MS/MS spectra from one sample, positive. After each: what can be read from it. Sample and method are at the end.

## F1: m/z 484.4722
> 74.0970,100 C4H12N+
> 57.0706,19 C4H9+
> 303.3259,11
> 172.1161,8
> 116.0532,5
> 109.1011,5 C8H13+
> 123.0804,5 C8H11O+
> 95.0861,4 C7H11+
> 456.0736,4
> 461.5576,4
> 167.9944,4
> 325.8441,4
> 255.7442,3
-> Best ion formula, uncertain: C30H62NO3+. Confidence 0.89. tR 376 s.

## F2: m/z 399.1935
> 116.0532,100 C5H10NS+
> 172.1156,98 C9H18NS+
> 57.0706,84 C4H9+
> 59.9910,27 CH2NS+
> 220.9838,22
> 184.0728,11
> 303.3482,6
> 95.0864,6 C7H11+
> 356.1460,5
> 196.2234,5
> 169.9111,5
> 336.8044,5
-> Best ion formula, uncertain: C18H36N2NaS3+. Confidence 0.59. tR 378 s.
Possible structures for C18H36N2S3 [M+Na]+ (probability): dibutylcarbamothioyl N,N-dibutylcarbamodithioate, CCCCN(CCCC)C(=S)SC(=S)N(CCCC)CCCC: 0.44; other: 0.56

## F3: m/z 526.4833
> 74.0970,100 C4H12N+
> 57.0705,15 C4H9+
> 303.3266,15
> 440.6655,7
> 312.3068,6
> 297.1942,6
> 350.6683,6
> 73.9912,6
-> Best ion formula, uncertain: C32H64NO4+. Confidence 0.71. tR 379 s.

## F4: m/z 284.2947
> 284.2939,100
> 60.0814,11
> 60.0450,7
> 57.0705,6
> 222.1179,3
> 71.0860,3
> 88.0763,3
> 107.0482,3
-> Formula candidates: C18H38NO+ (score 0.89, explains 78%). The first would be C18H37NO as [M+H]+. If C18H38NO+: peaks explained: 88.0763 C4H10NO+, 71.0860 C5H11+, 60.0814 C3H10N+, 60.0450 C2H6NO+, 57.0705 C4H9+. tR 385 s.

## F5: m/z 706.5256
> 81.0705,100 C6H9+
> 95.0861,52 C7H11+
> 257.2265,43 C19H29+
> 252.2318,37
> 274.2530,21 C19H32N+
> 67.0551,18 C5H7+
> 109.1014,17 C8H13+
> 131.0859,16 C10H11+
> 79.0548,16 C6H7+
> 69.0706,14 C5H9+
> 123.1171,14 C9H15+
> 173.1323,14 C13H17+
> 74.0971,13 C4H12N+
> 303.3214,13
> 83.0860,12 C6H11+
> 159.1171,12 C12H15+
> 60.0451,12 C2H6NO+
> 55.0550,11 C4H7+
-> Best ion formula, uncertain: C41H72NO8+. This ion alone may not settle the call. Confidence 0.81. tR 389 s.

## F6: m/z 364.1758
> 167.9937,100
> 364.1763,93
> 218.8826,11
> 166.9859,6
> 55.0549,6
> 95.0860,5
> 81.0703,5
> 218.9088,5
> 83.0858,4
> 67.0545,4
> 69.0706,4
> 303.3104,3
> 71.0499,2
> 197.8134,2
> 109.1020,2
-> Formula candidates: C19H26NO6+ (score 0.82, explains 68%). If C19H26NO6+: fragment formulas: 95.0860 C7H11+, 83.0858 C6H11+, 81.0703 C6H9+, 67.0545 C5H7+, 55.0549 C4H7+. tR 392 s.

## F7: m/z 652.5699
> 74.0971,100
> 57.0705,11 C4H9+
> 504.1400,6
> 266.2106,5
> 147.0291,5
> 142.1202,5
> 242.9298,5
> 453.9308,5
-> Best ion formula, uncertain: C40H78NO3S+. Confidence 0.59. tR 395 s.

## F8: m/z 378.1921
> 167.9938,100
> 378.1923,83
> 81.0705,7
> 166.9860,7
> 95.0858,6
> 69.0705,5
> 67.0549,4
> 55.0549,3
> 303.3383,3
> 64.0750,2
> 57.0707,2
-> Formula candidates: C21H32NOS2+ (score 0.09, explains 77%). Fragments with one fitting formula: 95.0858 C7H11+, 81.0705 C6H9+. tR 400 s.

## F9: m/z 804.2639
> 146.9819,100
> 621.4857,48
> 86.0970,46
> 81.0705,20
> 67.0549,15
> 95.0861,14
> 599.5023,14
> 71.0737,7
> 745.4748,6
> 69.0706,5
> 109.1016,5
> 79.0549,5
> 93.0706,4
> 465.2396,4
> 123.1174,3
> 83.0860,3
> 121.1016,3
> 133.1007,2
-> Fragments with one fitting formula: 109.1016 C8H13+, 95.0861 C7H11+, 86.0970 C5H12N+, 81.0705 C6H9+, 67.0549 C5H7+. tR 413 s.

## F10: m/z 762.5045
> 120.9664,100
> 164.0082,84 C2H8NNaO4P+
> 621.4879,41
> 81.0706,29 C6H9+
> 67.0548,23 C5H7+
> 599.5011,20 C37H68NaO4+
> 95.0859,19 C7H11+
> 109.1013,12 C8H13+
> 69.0705,8 C5H9+
> 439.2230,8 C21H37NaO6P+
> 121.1011,8 C9H13+
> 224.8036,8
> 719.4511,7
> 224.8263,7
> 294.3544,6
> 107.0857,6 C8H11+
> 55.0547,5 C4H7+
> 93.0705,5 C7H9+
-> Ion formula C41H74NNaO8P+; adduct and structure open. Confidence 0.92. tR 428 s.

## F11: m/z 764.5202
> 120.9664,100
> 164.0085,73 C2H8NNaO4P+
> 623.5012,42 C39H68NaO4+
> 601.5178,27 C37H70NaO4+
> 81.0706,23 C6H9+
> 95.0859,19 C7H11+
> 67.0548,17 C5H7+
> 69.0706,10 C5H9+
> 303.3437,8
> 107.0861,7 C8H11+
> 721.4652,7
> 93.0700,6 C7H9+
> 109.1013,6 C8H13+
> 303.3069,6
> 83.0861,5 C6H11+
> 544.1240,5
> 562.9421,5
> 135.1171,5 C10H15+
-> Ion formula C41H76NNaO8P+; adduct and structure open. Class: Glycerophospholipids. Confidence 0.95. tR 490 s.

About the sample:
Listed for the study as a whole: Botrytis cinerea, Bacillus subtilis
Instrument: Q Exactive HF
Sample: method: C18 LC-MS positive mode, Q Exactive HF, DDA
Title: Botrytis-Bacillus - Interaction
